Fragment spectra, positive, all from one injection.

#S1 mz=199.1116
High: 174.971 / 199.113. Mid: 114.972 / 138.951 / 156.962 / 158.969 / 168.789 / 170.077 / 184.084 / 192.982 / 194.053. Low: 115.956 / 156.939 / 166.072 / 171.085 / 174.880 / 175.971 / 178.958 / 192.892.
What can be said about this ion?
The ion is C14H15O+. This scan alone may not settle the call. Much of the strong signal is not assigned to this ion. Elutes at 523 s.

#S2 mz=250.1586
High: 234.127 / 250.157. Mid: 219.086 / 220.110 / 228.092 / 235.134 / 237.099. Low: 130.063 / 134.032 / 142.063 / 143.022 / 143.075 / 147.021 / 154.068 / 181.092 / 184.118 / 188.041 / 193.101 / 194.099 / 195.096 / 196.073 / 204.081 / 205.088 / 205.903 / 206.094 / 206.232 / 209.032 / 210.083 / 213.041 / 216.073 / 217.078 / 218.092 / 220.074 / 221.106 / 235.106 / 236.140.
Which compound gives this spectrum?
The ion is C18H20N+. This scan alone may not settle the call. Elutes at 533 s.

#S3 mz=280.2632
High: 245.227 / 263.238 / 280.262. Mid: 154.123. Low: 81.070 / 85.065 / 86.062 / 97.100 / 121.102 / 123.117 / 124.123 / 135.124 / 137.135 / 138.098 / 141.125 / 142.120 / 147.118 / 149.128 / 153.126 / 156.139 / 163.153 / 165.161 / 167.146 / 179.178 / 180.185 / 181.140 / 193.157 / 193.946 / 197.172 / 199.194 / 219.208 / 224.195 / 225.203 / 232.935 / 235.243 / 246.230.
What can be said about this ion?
Mass differences fit NH3 to 263.238, H2O + NH3 to 245.227. A weak lead: FA 18:2 amide, C18H33NO, [M+H]+. Estimated probability 0.57. Elutes at 521 s.

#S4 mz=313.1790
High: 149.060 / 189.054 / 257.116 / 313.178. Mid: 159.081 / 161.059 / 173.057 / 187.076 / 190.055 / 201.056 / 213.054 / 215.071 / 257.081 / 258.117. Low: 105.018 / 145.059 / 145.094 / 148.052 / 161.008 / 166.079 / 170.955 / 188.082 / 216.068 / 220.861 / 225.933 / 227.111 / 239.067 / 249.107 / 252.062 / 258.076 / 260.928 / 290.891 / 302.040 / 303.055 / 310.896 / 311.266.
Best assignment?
Mass differences fit C4H8 to 257.116. Likely formula C20H24O3 ([M+H]+, ion C20H25O3+). Estimated probability 0.79. Elutes at 513 s.
Candidates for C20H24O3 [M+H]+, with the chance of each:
  0.08 C=CC(C)(C)c1cc2cc(CC=C(C)C)c(OC)cc2oc1=O
  0.05 C=CC(C)(C)c1cc2ccc(OC)c(CC=C(C)C)c2oc1=O
  0.87 something else

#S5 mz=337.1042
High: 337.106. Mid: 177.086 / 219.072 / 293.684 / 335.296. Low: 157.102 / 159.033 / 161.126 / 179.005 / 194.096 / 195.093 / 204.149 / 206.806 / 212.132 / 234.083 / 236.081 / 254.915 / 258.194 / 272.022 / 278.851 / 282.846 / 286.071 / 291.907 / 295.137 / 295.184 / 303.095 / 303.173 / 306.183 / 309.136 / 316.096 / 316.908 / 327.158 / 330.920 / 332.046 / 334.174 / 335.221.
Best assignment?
Ion formula probably C18H18NaO5+. This scan alone may not settle the call. Elutes at 527 s.

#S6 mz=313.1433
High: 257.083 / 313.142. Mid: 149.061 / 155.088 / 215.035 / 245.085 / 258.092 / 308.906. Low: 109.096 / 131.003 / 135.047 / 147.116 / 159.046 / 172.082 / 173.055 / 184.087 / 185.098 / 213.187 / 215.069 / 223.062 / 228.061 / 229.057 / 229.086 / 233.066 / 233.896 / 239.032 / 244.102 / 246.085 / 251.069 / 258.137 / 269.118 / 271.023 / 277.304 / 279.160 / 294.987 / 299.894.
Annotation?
Likely formula C19H20O4 ([M+H]+, ion C19H21O4+). Elutes at 524 s.

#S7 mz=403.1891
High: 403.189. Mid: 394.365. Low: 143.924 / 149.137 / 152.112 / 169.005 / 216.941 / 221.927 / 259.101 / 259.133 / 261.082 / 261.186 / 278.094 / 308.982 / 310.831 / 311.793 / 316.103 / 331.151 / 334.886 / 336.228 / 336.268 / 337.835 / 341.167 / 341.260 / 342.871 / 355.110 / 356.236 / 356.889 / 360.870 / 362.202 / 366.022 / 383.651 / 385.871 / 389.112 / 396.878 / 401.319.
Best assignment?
Ion formula probably C24H28NaO4+. This ion alone may not settle the call. Elutes at 520 s.

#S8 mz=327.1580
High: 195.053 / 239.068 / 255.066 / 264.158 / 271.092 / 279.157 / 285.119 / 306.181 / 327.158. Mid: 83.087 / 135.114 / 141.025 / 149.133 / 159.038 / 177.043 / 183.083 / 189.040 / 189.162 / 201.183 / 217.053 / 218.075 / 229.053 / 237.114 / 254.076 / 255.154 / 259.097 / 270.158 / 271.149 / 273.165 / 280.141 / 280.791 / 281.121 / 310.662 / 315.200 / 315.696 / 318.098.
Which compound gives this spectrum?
Ion formula probably C20H23O4+. This scan alone may not settle the call. Much of the strong signal is not assigned to this ion. Elutes at 521 s.

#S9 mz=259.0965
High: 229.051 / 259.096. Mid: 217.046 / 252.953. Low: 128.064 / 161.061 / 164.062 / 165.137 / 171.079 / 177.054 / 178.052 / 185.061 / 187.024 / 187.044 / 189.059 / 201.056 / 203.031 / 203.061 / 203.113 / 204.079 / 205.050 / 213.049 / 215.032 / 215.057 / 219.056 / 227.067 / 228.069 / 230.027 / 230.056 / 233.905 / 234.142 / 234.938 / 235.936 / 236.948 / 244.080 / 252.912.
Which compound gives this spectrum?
The ion is C15H15O4+. Elutes at 527 s.

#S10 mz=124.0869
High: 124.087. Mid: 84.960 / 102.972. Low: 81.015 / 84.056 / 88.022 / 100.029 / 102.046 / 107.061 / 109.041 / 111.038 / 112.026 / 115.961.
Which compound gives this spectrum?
Mass differences fit NH3 to 107.061. Ion formula probably C6H10N3+. Elutes at 539 s.

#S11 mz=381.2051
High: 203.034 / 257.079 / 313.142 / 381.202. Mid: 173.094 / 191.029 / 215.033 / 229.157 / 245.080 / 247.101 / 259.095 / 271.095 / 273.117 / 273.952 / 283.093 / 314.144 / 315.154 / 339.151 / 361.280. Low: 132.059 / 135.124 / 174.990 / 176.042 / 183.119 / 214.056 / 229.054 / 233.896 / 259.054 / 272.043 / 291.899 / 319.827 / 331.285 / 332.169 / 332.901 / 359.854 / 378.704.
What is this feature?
Mass differences fit C5H8 to 313.142. Likely formula C24H28O4 ([M+H]+, ion C24H29O4+). Class: Coumarins and derivatives. This scan alone may not settle the call. Estimated probability 0.81. Elutes at 521 s.
Candidates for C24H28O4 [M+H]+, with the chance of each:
  0.39 Ponfolin, C=CC(C)(C)Oc1c2c(c(C(C)(C)C=C)c3oc(=O)ccc13)OC(C)(C)C=C2
  0.05 Clausarin, C=CC(C)(C)c1cc2c(O)c3c(c(C(C)(C)C=C)c2oc1=O)OC(C)(C)C=C3
  0.56 something else

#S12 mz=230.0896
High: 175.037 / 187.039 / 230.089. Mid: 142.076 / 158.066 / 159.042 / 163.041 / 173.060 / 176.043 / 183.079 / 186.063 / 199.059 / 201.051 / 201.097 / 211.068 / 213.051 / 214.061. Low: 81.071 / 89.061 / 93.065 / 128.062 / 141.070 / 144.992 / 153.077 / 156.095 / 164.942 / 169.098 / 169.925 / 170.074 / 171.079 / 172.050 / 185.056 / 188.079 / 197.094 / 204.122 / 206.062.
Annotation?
Likely formula C14H12O3 ([M+H]+, ion C14H13O3+). What was isolated is the M+1 isotope of that ion. Estimated probability 0.78. Elutes at 541 s.

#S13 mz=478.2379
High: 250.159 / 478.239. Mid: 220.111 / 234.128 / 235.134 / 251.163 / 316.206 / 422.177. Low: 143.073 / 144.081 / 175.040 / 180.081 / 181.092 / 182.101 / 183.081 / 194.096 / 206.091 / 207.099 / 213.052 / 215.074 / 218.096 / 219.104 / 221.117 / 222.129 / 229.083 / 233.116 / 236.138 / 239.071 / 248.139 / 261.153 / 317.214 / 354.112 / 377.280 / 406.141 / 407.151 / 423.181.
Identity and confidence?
Likely siloxane background ion. This scan alone may not settle the call. Estimated probability 0.93. Elutes at 544 s.

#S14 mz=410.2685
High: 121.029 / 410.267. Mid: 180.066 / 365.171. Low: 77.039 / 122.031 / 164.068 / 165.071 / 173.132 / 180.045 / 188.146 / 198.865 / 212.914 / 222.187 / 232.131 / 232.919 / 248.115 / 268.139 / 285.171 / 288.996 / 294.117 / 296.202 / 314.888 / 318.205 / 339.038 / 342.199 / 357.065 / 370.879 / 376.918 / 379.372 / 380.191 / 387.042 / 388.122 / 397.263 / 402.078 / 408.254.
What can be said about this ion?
Ion formula probably C26H36NO3+. This scan alone may not settle the call. Estimated probability 0.79. Elutes at 532 s.

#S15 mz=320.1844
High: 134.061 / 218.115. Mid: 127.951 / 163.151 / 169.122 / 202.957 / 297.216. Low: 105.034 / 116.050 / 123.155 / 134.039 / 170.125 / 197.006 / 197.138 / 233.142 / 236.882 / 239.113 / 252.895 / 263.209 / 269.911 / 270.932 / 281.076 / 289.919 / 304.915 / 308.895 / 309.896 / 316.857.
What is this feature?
Ion formula probably C18H26NO4+. This scan alone may not settle the call. Much of the strong signal is not assigned to this ion. Elutes at 515 s.

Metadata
Organism or sample type: Citrus sinensis
Acquired on: maXis 4G
Preparation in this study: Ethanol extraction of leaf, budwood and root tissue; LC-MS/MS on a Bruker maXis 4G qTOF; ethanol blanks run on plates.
Setting: orchard grove
Material: Roots
Strain: Hamlin scion
Disease rating: 3
Extract: ethanol
Health: Sick
Genotype: rootstock Swingle
Study: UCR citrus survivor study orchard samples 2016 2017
